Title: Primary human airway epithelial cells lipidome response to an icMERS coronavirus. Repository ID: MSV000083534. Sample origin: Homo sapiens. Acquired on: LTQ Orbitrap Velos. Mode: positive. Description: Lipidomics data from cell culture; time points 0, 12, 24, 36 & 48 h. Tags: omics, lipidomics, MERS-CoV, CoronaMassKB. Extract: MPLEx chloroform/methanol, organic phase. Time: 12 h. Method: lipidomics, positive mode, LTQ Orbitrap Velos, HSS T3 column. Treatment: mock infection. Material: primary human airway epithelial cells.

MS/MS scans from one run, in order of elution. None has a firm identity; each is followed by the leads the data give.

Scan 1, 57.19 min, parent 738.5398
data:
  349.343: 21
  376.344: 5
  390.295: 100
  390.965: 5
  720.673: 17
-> Composition C42H77NO7P+; not identified further. A better scan would help confirm this.

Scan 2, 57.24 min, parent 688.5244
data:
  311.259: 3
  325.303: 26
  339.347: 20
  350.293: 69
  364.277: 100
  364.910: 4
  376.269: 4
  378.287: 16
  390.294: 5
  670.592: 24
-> Ion C38H75NO7P+, likely [M+H]+ of C38H74NO7P; structure open. Likely class: Glycerophospholipids. A better scan would help confirm this.

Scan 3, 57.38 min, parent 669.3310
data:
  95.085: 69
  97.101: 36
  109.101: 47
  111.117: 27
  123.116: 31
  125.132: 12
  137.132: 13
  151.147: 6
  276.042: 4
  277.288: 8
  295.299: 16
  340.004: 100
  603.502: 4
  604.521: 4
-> Low-mass fragments fit 151.147 C11H19+, 137.132 C10H17+, 125.132 C9H17+, 123.116 C9H15+, 111.117 C8H15+, 109.101 C8H13+, 97.101 C7H13+, 95.085 C7H11+.

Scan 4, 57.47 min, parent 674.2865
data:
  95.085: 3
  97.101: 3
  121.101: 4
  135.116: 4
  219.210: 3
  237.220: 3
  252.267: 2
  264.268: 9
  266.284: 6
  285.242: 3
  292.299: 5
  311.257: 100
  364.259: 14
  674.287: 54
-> Candidate ion formulas, none certain: C27H48NO18+ (score 0.17, explains 97%).

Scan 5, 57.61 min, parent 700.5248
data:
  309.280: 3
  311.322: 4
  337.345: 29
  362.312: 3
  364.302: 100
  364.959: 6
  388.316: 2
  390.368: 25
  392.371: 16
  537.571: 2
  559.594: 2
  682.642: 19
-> Ion formula probably C39H75NO7P+.

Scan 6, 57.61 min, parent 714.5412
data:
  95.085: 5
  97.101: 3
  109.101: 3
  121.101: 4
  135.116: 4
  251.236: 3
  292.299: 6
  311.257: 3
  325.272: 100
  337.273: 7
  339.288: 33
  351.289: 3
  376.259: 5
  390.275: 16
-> Main product ions: 339.288 C21H39O3+, 325.272 C20H37O3+. Ion C40H77NO7P+, likely [M+H]+ of C40H76NO7P; structure open. Likely class: Glycerophospholipids.

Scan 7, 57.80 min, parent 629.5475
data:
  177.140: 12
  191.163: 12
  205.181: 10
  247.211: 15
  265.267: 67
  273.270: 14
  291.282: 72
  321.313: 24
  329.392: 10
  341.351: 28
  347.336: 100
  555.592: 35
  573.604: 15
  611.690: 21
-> Fragment formulas: 321.313 C22H41O+, 191.163 C10H23O3+. Ion formula probably C41H73O4+. Some main peaks are unassigned, so the spectrum may be mixed.

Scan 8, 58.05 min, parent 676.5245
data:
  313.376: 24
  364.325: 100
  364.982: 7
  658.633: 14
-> Ion formula probably C37H75NO7P+.
